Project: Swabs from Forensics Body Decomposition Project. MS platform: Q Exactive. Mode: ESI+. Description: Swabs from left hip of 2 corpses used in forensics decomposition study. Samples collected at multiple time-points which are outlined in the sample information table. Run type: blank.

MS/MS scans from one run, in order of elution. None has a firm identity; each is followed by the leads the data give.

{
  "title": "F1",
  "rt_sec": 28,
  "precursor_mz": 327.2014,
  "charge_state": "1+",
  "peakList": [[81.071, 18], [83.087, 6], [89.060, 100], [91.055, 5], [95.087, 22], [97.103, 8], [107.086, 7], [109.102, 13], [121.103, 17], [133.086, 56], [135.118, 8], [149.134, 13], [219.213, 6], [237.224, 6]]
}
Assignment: Likely heptaethylene glycol, OCCOCCOCCOCCOCCOCCOCCO (C14H30O8, [M+H]+). Estimated probability 0.81.
Possible structures for C14H30O8 [M+H]+ (probability): heptaethylene glycol, OCCOCCOCCOCCOCCOCCOCCO: 81%; something else: 19%
Peak assignments: m/z 149.134 C11H17+; m/z 135.118 C10H15+; m/z 133.086 C6H13O3+ (piece *CCOCCOCCO); m/z 121.103 C9H13+; m/z 109.102 C8H13+; m/z 107.086 C8H11+; m/z 97.103 C7H13+; m/z 95.087 C7H11+; m/z 91.055 C7H7+; m/z 89.060 C4H9O2+ (piece *CCOCCO); m/z 83.087 C6H11+; m/z 81.071 C6H9+

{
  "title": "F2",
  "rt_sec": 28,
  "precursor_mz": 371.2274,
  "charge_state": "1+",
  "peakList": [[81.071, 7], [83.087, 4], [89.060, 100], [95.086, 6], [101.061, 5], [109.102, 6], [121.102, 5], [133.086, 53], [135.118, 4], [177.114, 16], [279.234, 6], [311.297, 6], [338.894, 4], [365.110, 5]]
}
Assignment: [M+H]+ of C16H34O9; probably Octaethylene glycol, OCCOCCOCCOCCOCCOCCOCCOCCO or a near isomer. Estimated probability 0.90.
Possible structures for C16H34O9 [M+H]+ (probability): Octaethylene glycol, OCCOCCOCCOCCOCCOCCOCCOCCO: 44%; something else: 56%
Peak assignments: m/z 133.086 C6H13O3+; m/z 121.102 C9H13+; m/z 109.102 C8H13+; m/z 101.061 C5H9O2+; m/z 95.086 C7H11+; m/z 89.060 C4H9O2+; m/z 83.087 C6H11+; m/z 81.071 C6H9+

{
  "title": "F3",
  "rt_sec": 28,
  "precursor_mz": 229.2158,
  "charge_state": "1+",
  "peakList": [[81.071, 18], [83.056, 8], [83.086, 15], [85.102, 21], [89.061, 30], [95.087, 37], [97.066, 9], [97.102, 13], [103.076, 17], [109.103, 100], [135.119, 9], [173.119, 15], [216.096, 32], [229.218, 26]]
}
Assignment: Tentatively the lipid FA 14:0 (C14H28O2, [M+H]+). Estimated probability 0.60.
Peak assignments: m/z 229.218 C14H29O2+ precursor; m/z 109.103 C8H13+; m/z 103.076 C5H11O2+; m/z 97.102 C7H13+; m/z 97.066 C6H9O+; m/z 95.087 C7H11+; m/z 85.102 C6H13+; m/z 83.086 C6H11+; m/z 81.071 C6H9+

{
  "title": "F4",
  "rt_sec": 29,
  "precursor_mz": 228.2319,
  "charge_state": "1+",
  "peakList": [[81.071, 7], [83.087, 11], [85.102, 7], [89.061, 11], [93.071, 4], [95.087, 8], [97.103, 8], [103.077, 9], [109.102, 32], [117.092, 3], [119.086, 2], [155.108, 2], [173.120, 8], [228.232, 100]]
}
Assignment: Ion formula probably C14H30NO+. Estimated probability 0.79.
Peak assignments: m/z 228.232 C14H30NO+ precursor; m/z 109.102 C8H13+; m/z 97.103 C7H13+; m/z 95.087 C7H11+; m/z 93.071 C7H9+; m/z 85.102 C6H13+; m/z 83.087 C6H11+; m/z 81.071 C6H9+

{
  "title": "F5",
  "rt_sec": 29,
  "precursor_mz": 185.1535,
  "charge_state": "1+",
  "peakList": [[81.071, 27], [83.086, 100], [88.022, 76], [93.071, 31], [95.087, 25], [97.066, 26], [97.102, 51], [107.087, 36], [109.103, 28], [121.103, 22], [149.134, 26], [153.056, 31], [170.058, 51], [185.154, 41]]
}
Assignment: Likely formula C11H20O2 ([M+H]+, ion C11H21O2+). Estimated probability 0.87.
Peak assignments: m/z 185.154 C11H21O2+ precursor; m/z 121.103 C9H13+ (loss of C2H8O2); m/z 109.103 C8H13+ (loss of C3H8O2); m/z 107.087 C8H11+ (loss of C3H10O2); m/z 97.102 C7H13+ (loss of C4H8O2); m/z 97.066 C6H9O+ (loss of C5H12O); m/z 95.087 C7H11+ (loss of C4H10O2); m/z 93.071 C7H9+ (loss of C4H12O2); m/z 83.086 C6H11+; m/z 81.071 C6H9+

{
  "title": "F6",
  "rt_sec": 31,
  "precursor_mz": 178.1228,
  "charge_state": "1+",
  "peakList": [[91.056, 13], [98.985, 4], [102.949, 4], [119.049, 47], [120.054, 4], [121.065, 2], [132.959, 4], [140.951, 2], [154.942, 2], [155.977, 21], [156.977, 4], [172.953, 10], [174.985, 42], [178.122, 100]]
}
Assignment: Ion formula probably C11H16NO+.

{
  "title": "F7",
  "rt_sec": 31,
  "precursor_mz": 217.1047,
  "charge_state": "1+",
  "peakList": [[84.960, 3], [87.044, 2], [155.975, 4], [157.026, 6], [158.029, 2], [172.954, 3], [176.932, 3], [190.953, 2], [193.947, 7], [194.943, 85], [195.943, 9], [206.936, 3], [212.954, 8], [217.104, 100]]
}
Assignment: Reads as inorganic or metal-containing ion. Estimated probability 0.80.

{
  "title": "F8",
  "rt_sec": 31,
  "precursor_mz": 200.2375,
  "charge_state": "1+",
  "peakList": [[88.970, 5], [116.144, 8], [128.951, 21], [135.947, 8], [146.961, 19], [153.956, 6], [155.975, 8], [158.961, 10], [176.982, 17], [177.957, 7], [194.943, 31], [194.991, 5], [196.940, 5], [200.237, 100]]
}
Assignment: Reads as inorganic or metal-containing ion. Estimated probability 0.80.

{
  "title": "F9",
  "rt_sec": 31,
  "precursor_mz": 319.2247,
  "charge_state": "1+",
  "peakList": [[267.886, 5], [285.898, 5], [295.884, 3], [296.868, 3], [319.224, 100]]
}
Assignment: Composition C18H32NaO3+; not identified further. Another ion of the same compound would help confirm this.

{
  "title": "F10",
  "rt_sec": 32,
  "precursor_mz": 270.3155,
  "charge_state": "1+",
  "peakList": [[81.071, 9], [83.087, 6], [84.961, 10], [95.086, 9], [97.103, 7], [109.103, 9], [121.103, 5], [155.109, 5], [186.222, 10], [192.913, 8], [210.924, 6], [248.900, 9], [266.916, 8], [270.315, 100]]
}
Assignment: Ion formula probably C18H40N+.

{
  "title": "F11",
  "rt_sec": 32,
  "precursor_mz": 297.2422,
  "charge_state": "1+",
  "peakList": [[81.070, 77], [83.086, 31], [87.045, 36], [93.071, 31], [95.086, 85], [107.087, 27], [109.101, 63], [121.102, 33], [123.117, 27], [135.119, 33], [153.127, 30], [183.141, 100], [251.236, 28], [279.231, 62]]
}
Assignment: Composition C18H33O3+; not identified further. Estimated probability 1.00.
Peak assignments: m/z 279.231 C18H31O2+ (loss of H2O); m/z 251.236 C17H31O+ (loss of CH2O2); m/z 153.127 C10H17O+; m/z 123.117 C9H15+; m/z 121.102 C9H13+; m/z 109.101 C8H13+; m/z 107.087 C8H11+; m/z 95.086 C7H11+; m/z 93.071 C7H9+; m/z 87.045 C4H7O2+; m/z 83.086 C6H11+; m/z 81.070 C6H9+

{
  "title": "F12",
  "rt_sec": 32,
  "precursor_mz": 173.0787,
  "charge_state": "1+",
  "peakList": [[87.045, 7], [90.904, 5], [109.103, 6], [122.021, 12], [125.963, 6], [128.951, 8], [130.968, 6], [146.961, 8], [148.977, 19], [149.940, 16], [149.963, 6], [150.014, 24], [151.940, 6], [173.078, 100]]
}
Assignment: Ion formula probably C6H14NaO4+. The call may need more than this one scan.

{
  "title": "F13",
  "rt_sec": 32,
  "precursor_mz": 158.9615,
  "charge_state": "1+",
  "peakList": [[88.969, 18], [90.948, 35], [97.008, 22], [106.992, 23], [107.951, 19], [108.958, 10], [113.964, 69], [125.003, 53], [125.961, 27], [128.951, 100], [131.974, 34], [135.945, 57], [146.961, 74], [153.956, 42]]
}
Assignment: Reads as inorganic or metal-containing ion. Estimated probability 0.80.

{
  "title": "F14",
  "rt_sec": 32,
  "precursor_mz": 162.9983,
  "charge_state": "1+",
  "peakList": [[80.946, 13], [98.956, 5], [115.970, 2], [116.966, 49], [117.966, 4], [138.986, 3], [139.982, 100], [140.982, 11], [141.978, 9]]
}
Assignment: Reads as inorganic or metal-containing ion. Estimated probability 0.80.

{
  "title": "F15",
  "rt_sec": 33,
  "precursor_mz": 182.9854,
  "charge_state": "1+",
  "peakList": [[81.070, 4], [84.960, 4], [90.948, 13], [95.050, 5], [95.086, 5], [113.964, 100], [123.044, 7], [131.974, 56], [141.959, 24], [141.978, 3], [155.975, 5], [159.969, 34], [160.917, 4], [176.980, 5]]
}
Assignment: Reads as inorganic or metal-containing ion. Estimated probability 0.80.

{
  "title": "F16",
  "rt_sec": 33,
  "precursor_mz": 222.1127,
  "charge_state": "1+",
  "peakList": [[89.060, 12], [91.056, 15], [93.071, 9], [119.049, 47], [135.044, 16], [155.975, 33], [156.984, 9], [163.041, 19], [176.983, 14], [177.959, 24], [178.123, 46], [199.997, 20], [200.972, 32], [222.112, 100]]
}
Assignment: Composition C12H16NO3+; not identified further.

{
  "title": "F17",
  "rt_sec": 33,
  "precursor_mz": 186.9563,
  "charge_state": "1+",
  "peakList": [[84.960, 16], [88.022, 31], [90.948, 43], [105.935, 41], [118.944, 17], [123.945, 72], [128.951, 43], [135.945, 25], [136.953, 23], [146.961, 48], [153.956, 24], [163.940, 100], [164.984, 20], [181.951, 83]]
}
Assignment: Reads as inorganic or metal-containing ion. Estimated probability 0.80.

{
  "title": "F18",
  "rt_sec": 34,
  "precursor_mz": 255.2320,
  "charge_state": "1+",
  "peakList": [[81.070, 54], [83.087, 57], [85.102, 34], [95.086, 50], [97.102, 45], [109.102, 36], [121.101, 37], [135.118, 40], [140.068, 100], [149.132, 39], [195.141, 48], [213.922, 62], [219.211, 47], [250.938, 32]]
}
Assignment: Composition C16H31O2+; not identified further. Estimated probability 1.00.
Peak assignments: m/z 219.211 C16H27+ (loss of 2 H2O); m/z 135.118 C10H15+; m/z 121.101 C9H13+; m/z 109.102 C8H13+; m/z 97.102 C7H13+; m/z 95.086 C7H11+; m/z 85.102 C6H13+; m/z 83.087 C6H11+; m/z 81.070 C6H9+

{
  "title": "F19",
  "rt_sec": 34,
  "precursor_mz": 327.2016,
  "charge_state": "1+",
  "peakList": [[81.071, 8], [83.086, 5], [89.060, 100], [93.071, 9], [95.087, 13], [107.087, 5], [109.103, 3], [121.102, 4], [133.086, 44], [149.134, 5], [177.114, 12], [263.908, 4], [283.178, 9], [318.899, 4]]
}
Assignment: Likely heptaethylene glycol, OCCOCCOCCOCCOCCOCCOCCO (C14H30O8, [M+H]+). Estimated probability 0.84.
Possible structures for C14H30O8 [M+H]+ (probability): heptaethylene glycol, OCCOCCOCCOCCOCCOCCOCCO: 84%; something else: 16%
Peak assignments: m/z 283.178 C12H27O7+ (loss of C2H4O); m/z 149.134 C11H17+; m/z 133.086 C6H13O3+ (piece *CCOCCOCCO); m/z 107.087 C8H11+; m/z 95.087 C7H11+; m/z 93.071 C7H9+; m/z 89.060 C4H9O2+ (piece *CCOCCO); m/z 83.086 C6H11+; m/z 81.071 C6H9+

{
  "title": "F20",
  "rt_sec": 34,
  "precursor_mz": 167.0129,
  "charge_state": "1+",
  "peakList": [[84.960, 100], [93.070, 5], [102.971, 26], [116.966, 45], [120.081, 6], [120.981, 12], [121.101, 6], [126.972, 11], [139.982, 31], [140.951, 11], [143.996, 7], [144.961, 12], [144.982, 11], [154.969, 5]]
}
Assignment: Reads as inorganic or metal-containing ion. Estimated probability 0.80.

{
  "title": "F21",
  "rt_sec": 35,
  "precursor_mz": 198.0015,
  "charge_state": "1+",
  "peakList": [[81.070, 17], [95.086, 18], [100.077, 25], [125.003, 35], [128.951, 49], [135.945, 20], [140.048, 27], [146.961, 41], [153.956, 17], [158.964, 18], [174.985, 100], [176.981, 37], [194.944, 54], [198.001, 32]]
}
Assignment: Likely calcium adduct ion: CaC7H10O2S+. Estimated probability 0.71.

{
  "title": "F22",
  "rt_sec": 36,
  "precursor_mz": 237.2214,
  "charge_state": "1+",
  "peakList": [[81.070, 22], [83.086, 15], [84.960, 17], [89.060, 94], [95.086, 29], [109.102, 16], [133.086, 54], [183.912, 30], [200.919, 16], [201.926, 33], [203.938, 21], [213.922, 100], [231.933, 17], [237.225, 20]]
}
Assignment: Ion formula probably C16H29O+. Some main peaks are unassigned, so the spectrum may be mixed.

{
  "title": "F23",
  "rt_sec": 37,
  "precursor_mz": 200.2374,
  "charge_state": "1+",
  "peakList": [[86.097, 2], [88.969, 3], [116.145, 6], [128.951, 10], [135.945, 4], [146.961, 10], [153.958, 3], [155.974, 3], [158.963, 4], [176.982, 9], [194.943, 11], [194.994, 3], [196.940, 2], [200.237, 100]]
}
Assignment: Reads as inorganic or metal-containing ion. Estimated probability 0.80.

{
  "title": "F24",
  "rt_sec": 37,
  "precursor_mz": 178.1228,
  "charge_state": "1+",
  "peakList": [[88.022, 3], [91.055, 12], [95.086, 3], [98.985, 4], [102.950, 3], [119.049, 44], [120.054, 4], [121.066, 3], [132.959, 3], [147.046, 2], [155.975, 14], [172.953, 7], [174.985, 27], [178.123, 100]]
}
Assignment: Ion formula probably C11H16NO+. Estimated probability 0.87.
Peak assignments: m/z 178.123 C11H16NO+ precursor; m/z 119.049 C8H7O+ (loss of C3H9N); m/z 95.086 C7H11+ (loss of C4H5NO); m/z 91.055 C7H7+ (loss of C4H9NO)

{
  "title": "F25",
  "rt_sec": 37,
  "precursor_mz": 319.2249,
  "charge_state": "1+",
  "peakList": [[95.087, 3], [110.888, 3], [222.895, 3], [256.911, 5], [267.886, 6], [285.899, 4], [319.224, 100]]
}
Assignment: Composition C18H32NaO3+; not identified further. Another ion of the same compound would help confirm this.

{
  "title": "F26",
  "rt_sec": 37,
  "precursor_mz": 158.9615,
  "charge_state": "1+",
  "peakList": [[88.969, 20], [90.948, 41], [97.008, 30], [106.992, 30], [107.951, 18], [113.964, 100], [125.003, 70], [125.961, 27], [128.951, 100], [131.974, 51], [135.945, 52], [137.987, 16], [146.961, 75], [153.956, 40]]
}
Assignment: Reads as inorganic or metal-containing ion. Estimated probability 0.80.

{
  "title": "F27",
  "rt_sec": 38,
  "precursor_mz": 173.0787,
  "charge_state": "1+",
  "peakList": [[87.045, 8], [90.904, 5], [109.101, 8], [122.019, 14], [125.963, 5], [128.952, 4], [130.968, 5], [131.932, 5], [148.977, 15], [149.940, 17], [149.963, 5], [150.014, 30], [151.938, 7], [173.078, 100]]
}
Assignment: Ion formula probably C6H14NaO4+. The call may need more than this one scan.

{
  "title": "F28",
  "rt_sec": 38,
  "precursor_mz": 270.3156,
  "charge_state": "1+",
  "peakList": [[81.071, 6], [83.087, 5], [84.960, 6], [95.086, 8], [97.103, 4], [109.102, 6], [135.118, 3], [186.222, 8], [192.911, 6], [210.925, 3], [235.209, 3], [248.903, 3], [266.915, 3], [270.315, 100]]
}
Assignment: Ion formula probably C18H40N+.

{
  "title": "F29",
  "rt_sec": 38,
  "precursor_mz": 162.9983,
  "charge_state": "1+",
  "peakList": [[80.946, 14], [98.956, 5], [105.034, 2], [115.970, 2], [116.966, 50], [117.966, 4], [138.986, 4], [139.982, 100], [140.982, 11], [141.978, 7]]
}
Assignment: Reads as inorganic or metal-containing ion. Estimated probability 0.80.
